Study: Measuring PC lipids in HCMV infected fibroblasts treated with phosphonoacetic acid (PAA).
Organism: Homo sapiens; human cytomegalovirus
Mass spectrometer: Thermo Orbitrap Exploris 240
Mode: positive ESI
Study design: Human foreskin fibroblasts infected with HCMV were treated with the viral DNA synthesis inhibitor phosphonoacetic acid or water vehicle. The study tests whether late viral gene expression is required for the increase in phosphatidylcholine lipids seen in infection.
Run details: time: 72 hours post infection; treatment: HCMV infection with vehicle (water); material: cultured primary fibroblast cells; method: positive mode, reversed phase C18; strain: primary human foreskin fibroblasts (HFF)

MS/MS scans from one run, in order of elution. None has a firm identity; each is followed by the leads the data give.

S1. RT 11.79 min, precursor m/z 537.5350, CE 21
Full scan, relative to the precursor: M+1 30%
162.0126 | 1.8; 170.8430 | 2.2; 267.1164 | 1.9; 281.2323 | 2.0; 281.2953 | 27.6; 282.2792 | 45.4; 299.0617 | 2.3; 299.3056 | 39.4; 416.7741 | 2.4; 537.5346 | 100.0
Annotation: Assigned ions: 299.3056 C18H39N2O+, 282.2792 C18H36NO+, 281.2953 C18H37N2+. Likely N-[2-(hexadecanoylamino)ethyl]hexadecanamide, CCCCCCCCCCCCCCCC(=O)NCCNC(=O)CCCCCCCCCCCCCCC or a close isomer (C34H68N2O2, [M+H]+). Likely class: Fatty Acyls.
Candidates for C34H68N2O2 [M+H]+, with the chance of each: N-[2-(hexadecanoylamino)ethyl]hexadecanamide, CCCCCCCCCCCCCCCC(=O)NCCNC(=O)CCCCCCCCCCCCCCC, p=72% | 2-hexyl-N-[2-(2-hexyldecanoylamino)ethyl]decanamide, CCCCCCCCC(CCCCCC)C(=O)NCCNC(=O)C(CCCCCC)CCCCCCCC, p=4% | other, p=24%

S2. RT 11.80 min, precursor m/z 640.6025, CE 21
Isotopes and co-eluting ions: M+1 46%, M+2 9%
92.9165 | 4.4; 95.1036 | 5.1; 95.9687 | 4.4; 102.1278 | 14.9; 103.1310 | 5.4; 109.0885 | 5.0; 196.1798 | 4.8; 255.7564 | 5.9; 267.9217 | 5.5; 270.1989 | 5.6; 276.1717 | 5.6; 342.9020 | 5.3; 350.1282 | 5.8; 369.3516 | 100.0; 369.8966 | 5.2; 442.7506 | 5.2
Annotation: Best ion formula, uncertain: C43H78NO2+.

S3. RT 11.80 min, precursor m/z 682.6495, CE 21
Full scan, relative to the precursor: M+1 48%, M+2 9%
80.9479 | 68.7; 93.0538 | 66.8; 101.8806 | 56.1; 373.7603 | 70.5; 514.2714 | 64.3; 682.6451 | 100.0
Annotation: Reads as siloxane background ion. A better scan would help confirm this.

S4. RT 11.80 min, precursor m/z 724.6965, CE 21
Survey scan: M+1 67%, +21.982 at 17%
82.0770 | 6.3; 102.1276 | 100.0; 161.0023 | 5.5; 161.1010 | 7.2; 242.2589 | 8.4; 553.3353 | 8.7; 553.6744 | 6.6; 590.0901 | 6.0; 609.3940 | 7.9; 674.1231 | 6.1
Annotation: Best ion formula, uncertain: C49H90NO2+.

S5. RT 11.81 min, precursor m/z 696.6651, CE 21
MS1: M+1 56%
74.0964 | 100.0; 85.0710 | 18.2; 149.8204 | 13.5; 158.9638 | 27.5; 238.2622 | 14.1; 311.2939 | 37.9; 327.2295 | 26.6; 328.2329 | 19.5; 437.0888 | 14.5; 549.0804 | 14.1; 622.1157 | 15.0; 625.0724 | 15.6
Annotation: Tentative formulas, best first: C47H86NO2+ 0.39. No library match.

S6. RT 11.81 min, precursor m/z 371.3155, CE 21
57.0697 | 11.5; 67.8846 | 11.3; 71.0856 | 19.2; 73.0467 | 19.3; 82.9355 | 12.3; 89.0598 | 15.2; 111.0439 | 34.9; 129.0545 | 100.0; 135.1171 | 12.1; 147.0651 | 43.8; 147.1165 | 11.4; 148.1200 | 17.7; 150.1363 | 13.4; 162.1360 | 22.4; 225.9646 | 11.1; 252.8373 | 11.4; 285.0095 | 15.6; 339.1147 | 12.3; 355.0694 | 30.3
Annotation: Likely Di(2-ethylhexyl) adipate, CCCCC(CC)COC(=O)CCCCC(=O)OCC(CC)CCCC (C22H42O4, [M+H]+). Likely class: Fatty Acyls. A better scan would help confirm this.
Candidates for C22H42O4 [M+H]+, with the chance of each: Di(2-ethylhexyl) adipate, CCCCC(CC)COC(=O)CCCCC(=O)OCC(CC)CCCC, p=70% | Dioctyl adipate, CCCCCCCCOC(=O)CCCCC(=O)OCCCCCCCC, p=6% | other, p=24%

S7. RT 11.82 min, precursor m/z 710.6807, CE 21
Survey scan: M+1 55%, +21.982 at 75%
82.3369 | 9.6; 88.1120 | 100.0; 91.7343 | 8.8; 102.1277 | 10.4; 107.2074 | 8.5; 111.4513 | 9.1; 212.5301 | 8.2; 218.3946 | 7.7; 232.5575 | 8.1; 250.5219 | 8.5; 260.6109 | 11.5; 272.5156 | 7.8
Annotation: Best ion formula, uncertain: C48H88NO2+.

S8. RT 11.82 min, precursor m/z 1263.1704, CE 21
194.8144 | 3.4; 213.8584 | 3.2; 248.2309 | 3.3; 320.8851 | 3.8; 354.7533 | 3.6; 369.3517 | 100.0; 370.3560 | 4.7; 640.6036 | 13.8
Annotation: Tentatively the lipid CE 16:1 (C43H74O2, [2M+NH4]+). Another ion of the same compound would help confirm this.
